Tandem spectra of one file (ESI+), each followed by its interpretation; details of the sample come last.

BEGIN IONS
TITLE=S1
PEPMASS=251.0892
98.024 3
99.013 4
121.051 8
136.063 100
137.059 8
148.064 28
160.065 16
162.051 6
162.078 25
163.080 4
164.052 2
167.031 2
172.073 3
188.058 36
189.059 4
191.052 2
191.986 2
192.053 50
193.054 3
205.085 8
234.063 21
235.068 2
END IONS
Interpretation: Precursor loses NH3 to 234.063. Ranked ion formulas (unconfirmed): C7H16N4O4P+, score 0.09. Retention 0.3 min.

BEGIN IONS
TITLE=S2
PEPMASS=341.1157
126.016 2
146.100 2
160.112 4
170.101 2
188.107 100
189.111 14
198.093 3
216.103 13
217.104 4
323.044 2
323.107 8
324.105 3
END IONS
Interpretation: Ranked ion formulas (unconfirmed): C15H21N2O5S+, score 0.33. Retention 0.4 min.

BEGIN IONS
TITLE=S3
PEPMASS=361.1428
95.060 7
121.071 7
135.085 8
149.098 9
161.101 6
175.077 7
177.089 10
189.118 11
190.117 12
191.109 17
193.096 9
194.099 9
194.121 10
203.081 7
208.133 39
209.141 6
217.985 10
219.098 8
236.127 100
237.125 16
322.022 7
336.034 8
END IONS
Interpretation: Fragments with one fitting formula: 95.060 C5H7N2+. Retention 1.0 min.

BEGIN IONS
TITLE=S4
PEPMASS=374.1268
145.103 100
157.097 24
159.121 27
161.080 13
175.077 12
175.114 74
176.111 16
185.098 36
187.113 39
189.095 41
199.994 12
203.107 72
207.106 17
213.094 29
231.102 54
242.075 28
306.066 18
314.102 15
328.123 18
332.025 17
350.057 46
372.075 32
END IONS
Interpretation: Best ion formula, uncertain: C16H24NO7S+. Retention 1.2 min.
Peak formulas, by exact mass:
328.123 C15H22NO5S+ loss of CH2O2
306.066 C11H16NO7S+ loss of C5H8
231.102 C14H15O3+
213.094 C11H17O2S+
207.106 C9H19O3S+
203.107 C13H15O2+
189.095 C9H17O2S+
185.098 C10H17OS+
176.111 C8H18NOS+
175.114 C9H19OS+
175.077 C8H15O2S+
161.080 C7H13O4+
159.121 C9H19S+
145.103 C8H17S+

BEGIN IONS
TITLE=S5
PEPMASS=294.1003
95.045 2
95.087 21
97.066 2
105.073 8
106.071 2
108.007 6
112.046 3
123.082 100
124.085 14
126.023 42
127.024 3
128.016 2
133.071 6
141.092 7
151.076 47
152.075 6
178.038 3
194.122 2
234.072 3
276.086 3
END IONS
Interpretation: Fragments with one fitting formula: 141.092 C8H13O2+, 95.087 C7H11+. Retention 1.3 min.

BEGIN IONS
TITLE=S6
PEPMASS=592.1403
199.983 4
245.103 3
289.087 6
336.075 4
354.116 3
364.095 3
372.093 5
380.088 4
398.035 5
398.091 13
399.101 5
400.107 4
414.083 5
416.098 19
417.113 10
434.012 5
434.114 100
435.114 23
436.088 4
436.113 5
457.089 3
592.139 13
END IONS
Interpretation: Ranked ion formulas (unconfirmed): C25H26N3O14+, score 0.15. Retention 2.1 min.

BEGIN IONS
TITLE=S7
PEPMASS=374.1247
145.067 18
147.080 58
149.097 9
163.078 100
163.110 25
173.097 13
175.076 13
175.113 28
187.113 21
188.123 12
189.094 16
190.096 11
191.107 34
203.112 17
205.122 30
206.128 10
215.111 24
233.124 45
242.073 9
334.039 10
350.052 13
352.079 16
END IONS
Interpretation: Ranked ion formulas (unconfirmed): C16H24NO7S+, score 0.29. Retention 2.2 min.

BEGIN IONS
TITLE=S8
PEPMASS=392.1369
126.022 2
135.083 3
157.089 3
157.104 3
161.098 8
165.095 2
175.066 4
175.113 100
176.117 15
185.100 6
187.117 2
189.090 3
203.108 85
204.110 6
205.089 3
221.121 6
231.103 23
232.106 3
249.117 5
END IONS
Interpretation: Unknown. Retention 2.4 min.

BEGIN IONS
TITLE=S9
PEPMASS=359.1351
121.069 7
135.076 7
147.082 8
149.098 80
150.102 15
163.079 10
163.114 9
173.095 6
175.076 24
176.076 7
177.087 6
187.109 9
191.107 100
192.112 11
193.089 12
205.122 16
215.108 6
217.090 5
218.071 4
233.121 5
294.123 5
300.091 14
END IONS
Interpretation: Best ion formula, uncertain: C16H23O9+. This scan alone may not settle the call. Retention 2.6 min.
Peak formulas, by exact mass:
215.108 C14H15O2+
205.122 C13H17O2+
191.107 C12H15O2+
175.076 C11H11O2+
173.095 C12H13O+
Candidates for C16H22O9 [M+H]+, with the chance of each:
18% sweroside, C=CC1C(OC2OC(CO)C(O)C(O)C2O)OC=C2C(=O)OCCC21
82% none of these

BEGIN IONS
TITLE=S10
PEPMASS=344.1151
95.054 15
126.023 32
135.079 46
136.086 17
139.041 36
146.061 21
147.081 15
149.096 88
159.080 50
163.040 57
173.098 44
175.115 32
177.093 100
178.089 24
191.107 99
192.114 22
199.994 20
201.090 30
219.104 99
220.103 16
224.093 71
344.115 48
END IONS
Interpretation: Best ion formula, uncertain: C15H22NO6S+. Retention 2.7 min.
Peak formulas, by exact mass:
344.115 C15H22NO6S+ precursor
219.104 C10H19O3S+
201.090 C13H13O2+
191.107 C12H15O2+
178.089 C7H16NO2S+
177.093 C8H17O2S+
175.115 C9H19OS+
173.098 C9H17OS+
163.040 C9H7O3+
159.080 C11H11O+
149.096 C10H13O+
147.081 C10H11O+
146.061 C9H8NO+
139.041 C4H11O3S+
135.079 C9H11O+
126.023 C2H8NO3S+

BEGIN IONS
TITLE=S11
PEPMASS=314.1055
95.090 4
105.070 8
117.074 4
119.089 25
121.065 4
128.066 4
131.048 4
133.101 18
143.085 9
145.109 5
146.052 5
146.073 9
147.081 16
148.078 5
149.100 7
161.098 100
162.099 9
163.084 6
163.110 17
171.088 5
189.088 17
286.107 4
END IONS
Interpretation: Best ion formula, uncertain: C14H20NO5S+. Another ion of the same compound would help confirm this. Retention 2.7 min.
Peak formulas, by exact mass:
163.110 C11H15O+
161.098 C8H17OS+
148.078 C6H14NOS+
147.081 C10H11O+
143.085 C11H11+
133.101 C10H13+
119.089 C6H15S+
117.074 C6H13S+
105.070 C8H9+

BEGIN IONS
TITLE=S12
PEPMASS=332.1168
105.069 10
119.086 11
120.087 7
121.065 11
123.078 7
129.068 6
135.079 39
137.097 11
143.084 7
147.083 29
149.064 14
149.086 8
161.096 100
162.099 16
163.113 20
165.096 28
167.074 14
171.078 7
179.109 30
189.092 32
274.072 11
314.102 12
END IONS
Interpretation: Ion C14H22NO6S+, likely [M+H]+ of C14H21NO6S; structure open. Retention 2.7 min.
Peak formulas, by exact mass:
314.102 C14H20NO5S+ loss of H2O
274.072 C11H16NO5S+ loss of C3H6O
189.092 C12H13O2+
179.109 C8H19O2S+
167.074 C6H15O3S+
163.113 C11H15O+
161.096 C11H13O+
149.064 C6H13O2S+
147.083 C7H15OS+
143.084 C11H11+
137.097 C9H13O+
135.079 C9H11O+
129.068 C10H9+
121.065 C8H9O+
119.086 C9H11+
105.069 C8H9+

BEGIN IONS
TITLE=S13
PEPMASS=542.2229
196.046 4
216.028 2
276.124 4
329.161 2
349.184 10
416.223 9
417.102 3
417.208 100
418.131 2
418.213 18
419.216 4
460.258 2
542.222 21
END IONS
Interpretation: No confident match or formula. Retention 2.7 min.

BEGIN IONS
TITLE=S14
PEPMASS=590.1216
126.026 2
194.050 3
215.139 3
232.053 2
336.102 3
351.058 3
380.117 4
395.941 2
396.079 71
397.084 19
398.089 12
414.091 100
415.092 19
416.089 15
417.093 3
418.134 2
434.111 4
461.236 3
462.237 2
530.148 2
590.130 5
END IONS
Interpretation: Precursor loses C6H8O6 to 414.091. Ranked ion formulas (unconfirmed): C29H24N3O9S+, score 0.17. Retention 2.8 min.

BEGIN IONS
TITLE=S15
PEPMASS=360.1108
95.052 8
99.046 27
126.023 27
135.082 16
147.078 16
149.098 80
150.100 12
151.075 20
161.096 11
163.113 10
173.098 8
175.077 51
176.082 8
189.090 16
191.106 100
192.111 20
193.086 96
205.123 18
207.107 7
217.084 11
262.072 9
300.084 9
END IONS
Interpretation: Ranked ion formulas (unconfirmed): C18H19ClN3O3+, score 0.24. Retention 2.8 min.

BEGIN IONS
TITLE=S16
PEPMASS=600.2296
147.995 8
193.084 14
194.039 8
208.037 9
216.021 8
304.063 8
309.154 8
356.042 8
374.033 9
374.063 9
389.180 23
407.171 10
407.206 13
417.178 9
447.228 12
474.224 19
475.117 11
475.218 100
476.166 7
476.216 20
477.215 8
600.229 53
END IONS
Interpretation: Best ion formula, uncertain: C26H43NNaO9S2+. Another ion of the same compound would help confirm this. Retention 2.9 min.
Peak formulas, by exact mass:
600.229 C26H43NNaO9S2+ precursor
476.216 C22H38NO6S2+
417.178 C20H33O5S2+

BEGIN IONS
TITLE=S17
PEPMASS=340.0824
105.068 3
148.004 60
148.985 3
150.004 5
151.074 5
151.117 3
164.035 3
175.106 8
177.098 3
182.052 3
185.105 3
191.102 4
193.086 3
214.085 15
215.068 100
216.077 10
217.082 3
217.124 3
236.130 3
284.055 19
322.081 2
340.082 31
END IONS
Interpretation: Best ion formula, uncertain: C13H19NNaO6S+. Another ion of the same compound would help confirm this. Retention 2.9 min.
Peak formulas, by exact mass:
340.082 C13H19NNaO6S+ precursor
284.055 C10H15NNaO5S+ loss of C3H4O
215.068 C11H12NaO3+
214.085 C11H13NNaO2+
150.004 C3H4NO6+
148.004 C2H7NNaO3S+

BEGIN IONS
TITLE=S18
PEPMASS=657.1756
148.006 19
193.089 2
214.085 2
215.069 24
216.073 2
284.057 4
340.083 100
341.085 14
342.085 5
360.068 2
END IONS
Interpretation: Ion C26H38N2NaO12S2+, likely [2M+Na]+ of C13H19NO6S; structure open. Another ion of the same compound would help confirm this. Retention 2.9 min.
Peak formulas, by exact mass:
148.006 C4H6NO3S+

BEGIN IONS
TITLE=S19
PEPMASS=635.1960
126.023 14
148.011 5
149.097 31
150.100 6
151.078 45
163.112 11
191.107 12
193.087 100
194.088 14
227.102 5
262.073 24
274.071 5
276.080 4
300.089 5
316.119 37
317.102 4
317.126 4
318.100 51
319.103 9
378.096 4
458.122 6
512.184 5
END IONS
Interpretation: Best ion formula, uncertain: C26H39N2O12S2+. Another ion of the same compound would help confirm this. Retention 2.9 min.
Peak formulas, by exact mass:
227.102 C10H15N2O4+
191.107 C12H15O2+
163.112 C11H15O+
151.078 C6H15O2S+
149.097 C10H13O+

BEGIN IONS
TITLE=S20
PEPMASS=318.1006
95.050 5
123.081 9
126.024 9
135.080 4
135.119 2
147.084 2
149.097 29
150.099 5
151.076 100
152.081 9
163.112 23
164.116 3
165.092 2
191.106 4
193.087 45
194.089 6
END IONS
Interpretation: Best ion formula, uncertain: C13H20NO6S+. Retention 3.0 min.
Peak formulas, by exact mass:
193.087 C11H13O3+
163.112 C11H15O+
151.076 C9H11O2+
149.097 C10H13O+
123.081 C8H11O+
95.050 C6H7O+

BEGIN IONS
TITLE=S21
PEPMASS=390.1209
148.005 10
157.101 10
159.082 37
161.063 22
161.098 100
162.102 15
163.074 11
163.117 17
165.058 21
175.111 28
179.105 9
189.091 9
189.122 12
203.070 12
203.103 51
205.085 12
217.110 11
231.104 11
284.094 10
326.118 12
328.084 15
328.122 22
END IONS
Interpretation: Fragments with one fitting formula: 157.101 C12H13+. Retention 3.0 min.

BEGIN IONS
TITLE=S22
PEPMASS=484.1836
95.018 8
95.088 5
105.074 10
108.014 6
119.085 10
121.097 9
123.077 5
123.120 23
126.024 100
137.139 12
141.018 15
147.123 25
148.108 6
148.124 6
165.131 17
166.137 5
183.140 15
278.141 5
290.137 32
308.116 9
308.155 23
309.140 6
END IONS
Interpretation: Precursor loses C6H8O6 to 308.155. Fragments with one fitting formula: 147.123 C5H15N4O+. Retention 3.0 min.

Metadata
Source given for the study: animalia
Acquired on: maXis
Preparation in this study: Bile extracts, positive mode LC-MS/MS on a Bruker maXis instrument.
Material: bile
Method: positive mode LC-MS/MS, maXis
Project: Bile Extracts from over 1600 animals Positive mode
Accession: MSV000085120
